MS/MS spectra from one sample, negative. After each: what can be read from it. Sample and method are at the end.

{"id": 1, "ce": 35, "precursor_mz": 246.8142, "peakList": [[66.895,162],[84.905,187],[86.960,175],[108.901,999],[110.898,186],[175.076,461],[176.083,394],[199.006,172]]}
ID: Likely inorganic or metal-containing ion. This scan alone may not settle the call. Confidence 0.78. The spectrum may be mixed. RT 1244 s.

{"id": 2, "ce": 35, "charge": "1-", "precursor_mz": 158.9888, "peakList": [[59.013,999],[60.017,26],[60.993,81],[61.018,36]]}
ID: Formula candidates: C3H8ClO3S-, score 0.10. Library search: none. RT 1244 s.

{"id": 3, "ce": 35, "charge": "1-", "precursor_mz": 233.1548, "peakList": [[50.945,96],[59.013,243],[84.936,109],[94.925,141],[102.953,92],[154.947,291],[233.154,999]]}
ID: Best ion formula, uncertain: C15H21O2-. This scan alone may not settle the call. RT 1245 s.

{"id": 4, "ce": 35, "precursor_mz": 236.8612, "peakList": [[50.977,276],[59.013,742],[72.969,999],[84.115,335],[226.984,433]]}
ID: Likely inorganic or metal-containing ion. Confidence 0.65. RT 1245 s.

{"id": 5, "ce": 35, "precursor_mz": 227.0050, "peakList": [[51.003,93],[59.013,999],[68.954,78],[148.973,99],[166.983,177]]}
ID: Formula candidates: C6H11O5S2-, score 0.66. If right, neutral C6H12O5S2, [M-H]-. Under C6H11O5S2-: fragment formulas: 166.983 C4H7O3S2-, 148.973 C4H5O2S2-, 59.013 C2H3O2-. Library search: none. The spectrum may be mixed. RT 1245 s.

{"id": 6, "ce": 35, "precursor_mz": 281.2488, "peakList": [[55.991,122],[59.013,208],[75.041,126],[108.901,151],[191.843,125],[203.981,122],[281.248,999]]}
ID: Best ion formula, uncertain: C18H33O2-. RT 1245 s.

{"id": 7, "ce": 35, "precursor_mz": 325.1844, "peakList": [[59.013,144,"C2H3O2-"],[110.899,94],[134.047,107],[183.011,495,"C8H7O3S-"],[209.073,74],[227.814,75],[291.108,80],[325.183,999,"C18H29O3S- (precursor)"]]}
ID: Tentatively Dodecylbenzenesulfonic acid, CCCCCCCCCCCCc1ccc(S(=O)(=O)O)cc1 or a related isomer (C18H30O3S, [M-H]-). Likely class: Benzene and substituted derivatives. This scan alone may not settle the call. Confidence 0.52. RT 1245 s.
Candidates for C18H30O3S [M-H]-, with the chance of each: Dodecylbenzenesulfonic acid, CCCCCCCCCCCCc1ccc(S(=O)(=O)O)cc1 (52%); 4-dodecan-3-ylbenzenesulfonic acid, CCCCCCCCCC(CC)c1ccc(S(=O)(=O)O)cc1 (5%); something else (43%)

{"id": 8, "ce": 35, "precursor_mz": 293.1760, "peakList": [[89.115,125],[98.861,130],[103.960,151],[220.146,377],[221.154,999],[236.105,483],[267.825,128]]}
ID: Formula candidates: C17H25O4-, score 0.80. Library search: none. RT 1245 s.

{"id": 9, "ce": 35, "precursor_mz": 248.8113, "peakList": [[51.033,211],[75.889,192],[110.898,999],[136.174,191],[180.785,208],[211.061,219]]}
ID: Likely inorganic or metal-containing ion. This scan alone may not settle the call. Confidence 0.78. RT 1245 s.

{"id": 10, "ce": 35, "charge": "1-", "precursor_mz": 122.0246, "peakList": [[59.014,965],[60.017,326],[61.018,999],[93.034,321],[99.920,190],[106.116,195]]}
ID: Best ion formula, uncertain: C6H4NO2-. This scan alone may not settle the call. RT 1246 s.

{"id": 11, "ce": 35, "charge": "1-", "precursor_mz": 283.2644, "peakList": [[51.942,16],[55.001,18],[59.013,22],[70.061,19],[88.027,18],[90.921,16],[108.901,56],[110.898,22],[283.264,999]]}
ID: Best ion formula, uncertain: C18H35O2-. RT 1246 s.

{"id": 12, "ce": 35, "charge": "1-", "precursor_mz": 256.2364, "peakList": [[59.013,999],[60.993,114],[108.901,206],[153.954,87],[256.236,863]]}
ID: Ion formula C16H31O2-; adduct and structure open. What was isolated is the M+1 isotope of that ion. Confidence 0.96. RT 1246 s.

{"id": 13, "ce": 35, "precursor_mz": 311.1688, "peakList": [[59.013,64,"C2H3O2-"],[70.941,55],[135.111,56],[183.011,434,"C8H7O3S-"],[276.334,60],[311.168,999,"C17H27O3S- (precursor)"]]}
ID: Likely formula C17H28O3S ([M-H]-, ion C17H27O3S-). This scan alone may not settle the call. Confidence 0.93. RT 1247 s.
Candidates for C17H28O3S [M-H]-, with the chance of each: 4-undecan-3-ylbenzenesulfonic acid, CCCCCCCCC(CC)c1ccc(S(=O)(=O)O)cc1 (12%); 4-undecan-6-ylbenzenesulfonic acid, CCCCCC(CCCCC)c1ccc(S(=O)(=O)O)cc1 (10%); C11-LAS, CCCCCCC(CCCC)c1ccc(S(=O)(=O)O)cc1 (6%); 4-undecan-2-ylbenzenesulfonic acid, CCCCCCCCCC(C)c1ccc(S(=O)(=O)O)cc1 (6%); something else (66%)

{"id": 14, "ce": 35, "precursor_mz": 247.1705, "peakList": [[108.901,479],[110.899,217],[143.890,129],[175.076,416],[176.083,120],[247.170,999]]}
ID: Best ion formula, uncertain: C16H23O2-. The spectrum may be mixed. RT 1247 s.

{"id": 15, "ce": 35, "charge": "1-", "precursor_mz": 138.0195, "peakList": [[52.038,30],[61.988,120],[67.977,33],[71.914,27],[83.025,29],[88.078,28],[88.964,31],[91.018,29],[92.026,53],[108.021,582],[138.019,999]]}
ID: Ion formula C6H4NO3-; adduct and structure open. RT 1248 s.

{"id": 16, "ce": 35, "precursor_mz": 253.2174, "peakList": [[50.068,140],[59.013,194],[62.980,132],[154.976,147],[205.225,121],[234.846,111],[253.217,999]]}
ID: Best ion formula, uncertain: C16H29O2-. RT 1248 s.

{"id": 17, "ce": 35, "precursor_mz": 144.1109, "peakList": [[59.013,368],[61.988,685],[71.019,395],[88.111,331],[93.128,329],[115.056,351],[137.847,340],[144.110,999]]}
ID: Best ion formula, uncertain: C8H15O2-. What was isolated is the M+1 isotope of that ion. RT 1249 s.

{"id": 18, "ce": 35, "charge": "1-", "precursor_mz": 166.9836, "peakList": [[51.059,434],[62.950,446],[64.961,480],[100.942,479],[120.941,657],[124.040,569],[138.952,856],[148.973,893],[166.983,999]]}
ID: Likely inorganic or metal-containing ion. Confidence 0.65. RT 1249 s.

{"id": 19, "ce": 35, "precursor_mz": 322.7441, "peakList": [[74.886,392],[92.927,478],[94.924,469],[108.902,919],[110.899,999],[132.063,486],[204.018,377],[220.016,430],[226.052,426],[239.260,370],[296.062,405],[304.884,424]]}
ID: Likely inorganic or metal-containing ion. This scan alone may not settle the call. Confidence 0.78. RT 1249 s.

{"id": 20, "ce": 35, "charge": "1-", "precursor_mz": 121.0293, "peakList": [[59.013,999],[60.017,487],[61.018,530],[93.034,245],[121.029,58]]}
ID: Likely formula C7H6O2 ([M-H]-, ion C7H5O2-). RT 1250 s.

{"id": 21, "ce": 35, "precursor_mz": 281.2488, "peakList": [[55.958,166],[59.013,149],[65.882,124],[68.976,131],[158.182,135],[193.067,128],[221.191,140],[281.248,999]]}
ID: Best ion formula, uncertain: C18H33O2-. RT 1250 s.

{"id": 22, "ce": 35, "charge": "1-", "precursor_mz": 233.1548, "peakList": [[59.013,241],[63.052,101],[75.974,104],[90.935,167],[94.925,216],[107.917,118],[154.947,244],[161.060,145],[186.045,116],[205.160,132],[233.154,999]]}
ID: Best ion formula, uncertain: C15H21O2-. RT 1250 s.

{"id": 23, "ce": 35, "precursor_mz": 325.1845, "peakList": [[53.978,69],[54.949,66],[59.013,86,"C2H3O2-"],[91.116,68],[149.866,69],[151.035,68],[183.011,397,"C8H7O3S-"],[325.184,999,"C18H29O3S- (precursor)"]]}
ID: Likely formula C18H30O3S ([M-H]-, ion C18H29O3S-). This scan alone may not settle the call. Confidence 0.90. RT 1251 s.

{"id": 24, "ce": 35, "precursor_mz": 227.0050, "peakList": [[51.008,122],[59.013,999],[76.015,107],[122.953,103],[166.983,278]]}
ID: Formula candidates: C6H11O5S2-, score 0.64. If right, neutral C6H12O5S2, [M-H]-. Under C6H11O5S2-: fragments: 166.983 C4H7O3S2-, 59.013 C2H3O2-, 51.008 H3O3-. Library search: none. The spectrum may be mixed. RT 1251 s.

{"id": 25, "ce": 35, "precursor_mz": 143.1076, "peakList": [[59.013,999,"C2H3O2-"],[65.008,39],[80.916,71],[81.032,35],[129.966,32],[143.107,661,"C8H15O2- (precursor)"]]}
ID: Likely formula C8H16O2 ([M-H]-, ion C8H15O2-). Confidence 0.79. RT 1251 s.
Candidates for C8H16O2 [M-H]-, with the chance of each: Hexyl acetate, CCCCCCOC(C)=O (15%); octanoate, CCCCCCCC(=O)O (10%); something else (75%)

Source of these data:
Source: Vibrio cholerae
Mass spectrometer: Thermo Fusion Orbitrap
Method: hilic neg
Material: bacterial cells
Strain: N16961 background
Sample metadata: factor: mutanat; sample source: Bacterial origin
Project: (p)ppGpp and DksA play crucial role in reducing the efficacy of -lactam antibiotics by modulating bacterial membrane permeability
